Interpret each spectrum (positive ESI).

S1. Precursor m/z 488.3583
ion 488.3569: 75 <C26H50NO7+ precursor>; ion 472.3322: 18; ion 471.3315: 100 <C26H47O7+ (loss of NH3)>; ion 359.2062: 37 <C18H31O7+ (piece *c1ccc(OCCOCCOCCOCCOCCOCCO)cc1)>; ion 277.2157: 15; ion 233.1898: 15; ion 177.1097: 7; ion 133.0848: 18; ion 121.0649: 12 <C8H9O+>; ion 89.0595: 12
Which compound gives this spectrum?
[M+NH4]+ of C26H46O7, probably CC(C)(C)CC(C)(C)c1ccc(OCCOCCOCCOCCOCCOCCO)cc1. Confidence 0.77. RT = 14.2 min.
Candidates for C26H46O7 [M+NH4]+, with the chance of each: CC(C)(C)CC(C)(C)c1ccc(OCCOCCOCCOCCOCCOCCO)cc1: 0.77; not listed: 0.23

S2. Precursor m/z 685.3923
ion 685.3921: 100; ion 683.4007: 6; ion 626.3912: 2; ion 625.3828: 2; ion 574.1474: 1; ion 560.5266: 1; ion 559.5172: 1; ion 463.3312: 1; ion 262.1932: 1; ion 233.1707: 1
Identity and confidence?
Ion formula C34H62KO11+; adduct and structure open. This ion alone may not settle the call. RT = 14.3 min

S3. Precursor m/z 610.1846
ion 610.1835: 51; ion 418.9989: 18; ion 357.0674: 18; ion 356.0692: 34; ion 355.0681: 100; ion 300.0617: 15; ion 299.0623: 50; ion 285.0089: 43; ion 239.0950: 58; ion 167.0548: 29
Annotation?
Likely siloxane background ion. A better scan would help confirm this. Confidence 0.93. RT = 14.3 min

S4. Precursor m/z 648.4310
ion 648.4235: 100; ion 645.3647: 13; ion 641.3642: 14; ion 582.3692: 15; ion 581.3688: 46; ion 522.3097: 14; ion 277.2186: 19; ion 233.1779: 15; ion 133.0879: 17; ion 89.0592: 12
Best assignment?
Ion formula probably C33H62NO11+. This spectrum alone may not be enough to confirm it. RT = 14.3 min

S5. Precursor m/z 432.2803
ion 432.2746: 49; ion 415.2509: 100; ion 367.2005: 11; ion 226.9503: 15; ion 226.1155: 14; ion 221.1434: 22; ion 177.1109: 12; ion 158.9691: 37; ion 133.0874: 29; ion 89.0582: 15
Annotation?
Neutral losses: NH3 to 415.2509. By mass alone: 89.0582 C4H9O2+. RT = 14.3 min

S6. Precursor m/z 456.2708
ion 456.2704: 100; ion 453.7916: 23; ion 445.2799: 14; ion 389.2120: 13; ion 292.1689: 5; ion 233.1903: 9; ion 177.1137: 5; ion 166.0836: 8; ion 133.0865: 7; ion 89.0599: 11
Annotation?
By mass alone: 89.0599 C4H9O2+. Possible markers: 89.0599 (polyethylene glycol unit). RT = 14.3 min

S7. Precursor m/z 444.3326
ion 444.3316: 32 <C24H46NO6+ precursor>; ion 428.3088: 20; ion 427.3062: 100 <C24H43O6+ (loss of NH3)>; ion 315.1802: 67 <C16H27O6+ (piece *c1ccc(OCCOCCOCCOCCOCCO)cc1)>; ion 277.2169: 8; ion 233.1880: 9; ion 165.0904: 10; ion 133.0864: 12; ion 121.0652: 17 <C8H9O+>; ion 89.0602: 9
Annotation?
[M+NH4]+ of C24H42O6, probably CC(C)(C)CC(C)(C)c1ccc(OCCOCCOCCOCCOCCO)cc1. Likely class: Benzene and substituted derivatives. Confidence 0.75. RT = 14.3 min.
Candidates for C24H42O6 [M+NH4]+, with the chance of each: CC(C)(C)CC(C)(C)c1ccc(OCCOCCOCCOCCOCCO)cc1: 0.75; CCCCCC(C)(C)c1ccc(OCCOCCOCCOCCOCCO)cc1: 0.05; not listed: 0.20

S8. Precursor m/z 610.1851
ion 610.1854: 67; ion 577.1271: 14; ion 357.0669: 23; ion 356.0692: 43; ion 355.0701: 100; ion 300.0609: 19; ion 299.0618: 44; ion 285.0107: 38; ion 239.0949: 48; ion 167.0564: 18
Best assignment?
Likely siloxane background ion. Confidence 0.95. RT = 14.3 min

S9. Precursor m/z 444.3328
ion 444.3350: 34 <C24H46NO6+ precursor>; ion 428.3134: 24; ion 427.3060: 100 <C24H43O6+ (loss of NH3)>; ion 316.1857: 18; ion 315.1801: 85 <C16H27O6+ (piece *c1ccc(OCCOCCOCCOCCOCCO)cc1)>; ion 277.2183: 15; ion 233.1901: 20; ion 165.0910: 15; ion 133.0855: 21; ion 121.0647: 12 <C8H9O+>
Which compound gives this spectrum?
[M+NH4]+ of C24H42O6, probably CC(C)(C)CC(C)(C)c1ccc(OCCOCCOCCOCCOCCO)cc1. Confidence 0.75. RT = 14.3 min.
Candidates for C24H42O6 [M+NH4]+, with the chance of each: CC(C)(C)CC(C)(C)c1ccc(OCCOCCOCCOCCOCCO)cc1: 0.75; CCCCCC(C)(C)c1ccc(OCCOCCOCCOCCOCCO)cc1: 0.05; not listed: 0.20

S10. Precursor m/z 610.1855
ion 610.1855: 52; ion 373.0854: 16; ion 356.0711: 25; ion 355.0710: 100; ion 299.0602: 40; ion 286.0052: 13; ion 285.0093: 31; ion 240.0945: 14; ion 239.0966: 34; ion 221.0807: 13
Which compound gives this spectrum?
Likely siloxane background ion. A better scan would help confirm this. Confidence 0.93. RT = 14.3 min

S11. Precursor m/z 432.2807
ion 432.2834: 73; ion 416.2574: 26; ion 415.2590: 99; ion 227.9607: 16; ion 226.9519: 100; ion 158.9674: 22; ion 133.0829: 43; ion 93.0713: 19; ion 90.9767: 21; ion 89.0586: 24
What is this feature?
Ion formula probably C18H42NO10+. This spectrum alone may not be enough to confirm it. Some main peaks are unassigned, so the spectrum may be mixed. RT = 14.3 min

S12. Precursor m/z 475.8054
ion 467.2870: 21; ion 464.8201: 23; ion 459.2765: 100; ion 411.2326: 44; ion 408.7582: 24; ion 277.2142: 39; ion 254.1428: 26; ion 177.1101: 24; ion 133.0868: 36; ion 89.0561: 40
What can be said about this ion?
No confident match or formula. RT = 14.3 min

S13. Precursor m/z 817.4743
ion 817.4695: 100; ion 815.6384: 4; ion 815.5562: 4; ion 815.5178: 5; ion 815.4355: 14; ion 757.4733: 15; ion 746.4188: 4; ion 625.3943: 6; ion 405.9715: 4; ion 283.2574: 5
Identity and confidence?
Ion formula probably C40H74KO14+. This ion alone may not settle the call. RT = 14.4 min

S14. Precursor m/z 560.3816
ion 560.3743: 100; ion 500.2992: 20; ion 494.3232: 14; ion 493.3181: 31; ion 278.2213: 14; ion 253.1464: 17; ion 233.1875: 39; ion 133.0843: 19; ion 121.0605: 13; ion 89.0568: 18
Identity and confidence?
Ion formula probably C29H54NO9+. This spectrum alone may not be enough to confirm it. RT = 14.4 min

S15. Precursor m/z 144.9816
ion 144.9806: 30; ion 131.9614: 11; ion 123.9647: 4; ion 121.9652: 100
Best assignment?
Likely inorganic or metal-containing ion. Confidence 0.80. RT = 14.4 min

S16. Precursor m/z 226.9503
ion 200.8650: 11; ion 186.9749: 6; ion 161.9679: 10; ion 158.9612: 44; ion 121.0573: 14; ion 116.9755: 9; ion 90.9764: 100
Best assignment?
Probably not a sample metabolite as such: salt cluster ion, C3H3O6Na4+. A better scan would help confirm this. Confidence 0.95. RT = 14.4 min

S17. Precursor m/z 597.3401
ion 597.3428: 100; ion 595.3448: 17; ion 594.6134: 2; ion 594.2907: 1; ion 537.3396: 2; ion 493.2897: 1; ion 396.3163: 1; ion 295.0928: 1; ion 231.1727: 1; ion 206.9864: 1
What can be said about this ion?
Ion formula C30H54KO9+; adduct and structure open. This ion alone may not settle the call. RT = 14.4 min

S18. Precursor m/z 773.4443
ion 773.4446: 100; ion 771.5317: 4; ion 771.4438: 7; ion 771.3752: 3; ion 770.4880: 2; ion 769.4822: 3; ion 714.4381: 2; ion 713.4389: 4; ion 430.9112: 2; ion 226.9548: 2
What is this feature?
Ion formula probably C41H66NaO12+. RT = 14.4 min

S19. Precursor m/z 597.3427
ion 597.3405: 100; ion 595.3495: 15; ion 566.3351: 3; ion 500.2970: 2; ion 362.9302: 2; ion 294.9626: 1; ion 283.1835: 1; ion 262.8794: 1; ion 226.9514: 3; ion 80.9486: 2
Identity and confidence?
Ion formula C30H54KO9+; adduct and structure open. This ion alone may not settle the call. RT = 14.4 min

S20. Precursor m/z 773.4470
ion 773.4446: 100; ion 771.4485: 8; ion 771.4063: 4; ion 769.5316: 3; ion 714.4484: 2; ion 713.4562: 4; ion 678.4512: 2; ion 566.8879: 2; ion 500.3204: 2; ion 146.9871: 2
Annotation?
Ion formula probably C41H66NaO12+. A better scan would help confirm this. RT = 14.4 min

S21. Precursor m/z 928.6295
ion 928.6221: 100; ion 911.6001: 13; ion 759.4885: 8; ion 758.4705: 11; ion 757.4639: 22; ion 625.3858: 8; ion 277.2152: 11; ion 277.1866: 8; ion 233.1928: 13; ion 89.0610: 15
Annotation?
Neutral losses: NH3 to 911.6001. RT = 14.4 min

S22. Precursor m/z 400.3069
ion 385.2163: 3; ion 383.2811: 56 <C22H39O5+ (loss of NH3)>; ion 277.2142: 6; ion 272.1594: 5; ion 271.1546: 100 <C14H23O5+>; ion 233.1903: 6; ion 165.0893: 16; ion 133.0872: 7; ion 121.0651: 8 <C8H9O+>; ion 89.0587: 10
Annotation?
Tentatively Triton X-45(n=4), CC(C)(C)CC(C)(C)c1ccc(OCCOCCOCCOCCO)cc1 (C22H38O5, [M+NH4]+). Confidence 0.68. RT = 14.5 min.
Candidates for C22H38O5 [M+NH4]+, with the chance of each: Triton X-45(n=4), CC(C)(C)CC(C)(C)c1ccc(OCCOCCOCCOCCO)cc1: 0.68; CCCCCC(C)(C)c1ccc(OCCOCCOCCOCCO)cc1: 0.03; not listed: 0.29

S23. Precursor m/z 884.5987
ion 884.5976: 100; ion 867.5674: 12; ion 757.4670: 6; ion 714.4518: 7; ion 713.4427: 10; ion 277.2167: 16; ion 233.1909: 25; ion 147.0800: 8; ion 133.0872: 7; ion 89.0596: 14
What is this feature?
Neutral losses: NH3 to 867.5674. By mass alone: 89.0596 C4H9O2+. Possible markers: 89.0596 (polyethylene glycol unit). RT = 14.5 min

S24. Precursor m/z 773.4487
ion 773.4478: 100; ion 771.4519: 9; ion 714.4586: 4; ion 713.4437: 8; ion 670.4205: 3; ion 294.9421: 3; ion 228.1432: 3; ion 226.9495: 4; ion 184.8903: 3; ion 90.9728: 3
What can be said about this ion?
Ion formula probably C41H66NaO12+. A better scan would help confirm this. RT = 14.5 min

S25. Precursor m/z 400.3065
ion 400.3013: 12 <C22H42NO5+ precursor>; ion 384.2793: 11; ion 383.2791: 51 <C22H39O5+ (loss of NH3)>; ion 273.1732: 6; ion 272.1577: 19; ion 271.1534: 100 <C14H23O5+>; ion 166.0965: 5; ion 133.0912: 9; ion 121.0659: 20 <C8H9O+>; ion 89.0600: 13
What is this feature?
Tentatively Triton X-45(n=4), CC(C)(C)CC(C)(C)c1ccc(OCCOCCOCCOCCO)cc1 (C22H38O5, [M+NH4]+). Confidence 0.65. RT = 14.5 min.
Candidates for C22H38O5 [M+NH4]+, with the chance of each: Triton X-45(n=4), CC(C)(C)CC(C)(C)c1ccc(OCCOCCOCCOCCO)cc1: 0.65; CCCCCC(C)(C)c1ccc(OCCOCCOCCOCCO)cc1: 0.03; not listed: 0.32

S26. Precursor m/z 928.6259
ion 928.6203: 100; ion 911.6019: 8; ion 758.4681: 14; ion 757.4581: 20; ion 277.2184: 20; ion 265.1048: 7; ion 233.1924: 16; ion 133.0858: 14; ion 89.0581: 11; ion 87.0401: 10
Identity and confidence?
Neutral losses: NH3 to 911.6019. By mass alone: 89.0581 C4H9O2+. Possible markers: 89.0581 (polyethylene glycol unit). RT = 14.5 min

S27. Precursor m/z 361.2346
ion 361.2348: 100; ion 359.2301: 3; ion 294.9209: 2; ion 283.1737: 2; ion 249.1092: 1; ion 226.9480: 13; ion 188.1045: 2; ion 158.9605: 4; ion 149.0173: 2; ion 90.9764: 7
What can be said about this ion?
Ion formula probably C20H34NaO4+. A better scan would help confirm this. RT = 14.5 min

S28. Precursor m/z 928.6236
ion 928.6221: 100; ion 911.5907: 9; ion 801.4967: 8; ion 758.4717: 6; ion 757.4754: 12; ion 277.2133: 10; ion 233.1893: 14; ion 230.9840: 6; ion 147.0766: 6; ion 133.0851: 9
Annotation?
Neutral losses: NH3 to 911.5907. RT = 14.5 min

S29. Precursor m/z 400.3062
ion 383.2765: 72 <C22H39O5+ (loss of NH3)>; ion 277.2184: 7; ion 272.1574: 16; ion 271.1519: 100 <C14H23O5+>; ion 233.1918: 10; ion 177.1103: 7; ion 165.0888: 7; ion 133.0870: 8; ion 121.0646: 31 <C8H9O+>; ion 89.0618: 8
Best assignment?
Tentatively Triton X-45(n=4), CC(C)(C)CC(C)(C)c1ccc(OCCOCCOCCOCCO)cc1 (C22H38O5, [M+NH4]+). Likely class: Benzene and substituted derivatives. Confidence 0.67. RT = 14.5 min.
Candidates for C22H38O5 [M+NH4]+, with the chance of each: Triton X-45(n=4), CC(C)(C)CC(C)(C)c1ccc(OCCOCCOCCOCCO)cc1: 0.67; CCCCCC(C)(C)c1ccc(OCCOCCOCCOCCO)cc1: 0.03; not listed: 0.30

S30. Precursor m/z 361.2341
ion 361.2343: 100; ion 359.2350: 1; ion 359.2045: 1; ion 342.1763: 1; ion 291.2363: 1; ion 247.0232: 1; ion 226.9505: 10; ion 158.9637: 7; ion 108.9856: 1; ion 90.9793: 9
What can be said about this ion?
Ion formula probably C20H34NaO4+. A better scan would help confirm this. RT = 14.5 min

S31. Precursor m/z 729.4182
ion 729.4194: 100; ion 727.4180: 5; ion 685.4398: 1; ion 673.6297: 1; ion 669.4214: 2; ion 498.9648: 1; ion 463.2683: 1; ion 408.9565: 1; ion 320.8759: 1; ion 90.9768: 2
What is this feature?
Ion formula probably C39H62NaO11+. A better scan would help confirm this. RT = 14.5 min

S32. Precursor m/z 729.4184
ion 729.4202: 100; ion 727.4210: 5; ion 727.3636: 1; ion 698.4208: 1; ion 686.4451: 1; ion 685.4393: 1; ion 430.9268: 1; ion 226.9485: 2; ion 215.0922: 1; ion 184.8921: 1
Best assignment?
Ion formula probably C39H62NaO11+. A better scan would help confirm this. RT = 14.6 min

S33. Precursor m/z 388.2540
ion 386.2403: 10; ion 372.2309: 18; ion 371.2248: 100 <C16H35O9+ (loss of NH3)>; ion 315.1476: 9; ion 314.1924: 11; ion 303.1626: 18; ion 184.8917: 13; ion 133.0871: 63; ion 90.9807: 11; ion 89.0601: 27 <C4H9O2+>
Which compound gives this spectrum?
Ion formula C16H38NO9+; adduct and structure open. A better scan would help confirm this. Confidence 0.97. RT = 14.6 min

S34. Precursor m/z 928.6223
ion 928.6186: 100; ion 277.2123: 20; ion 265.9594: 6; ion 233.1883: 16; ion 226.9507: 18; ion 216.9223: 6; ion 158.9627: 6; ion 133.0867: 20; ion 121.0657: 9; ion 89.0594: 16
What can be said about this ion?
By mass alone: 89.0594 C4H9O2+. Possible markers: 89.0594 (polyethylene glycol unit). RT = 14.6 min

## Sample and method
Instrument: maXis 4G
Run type: blank
Study: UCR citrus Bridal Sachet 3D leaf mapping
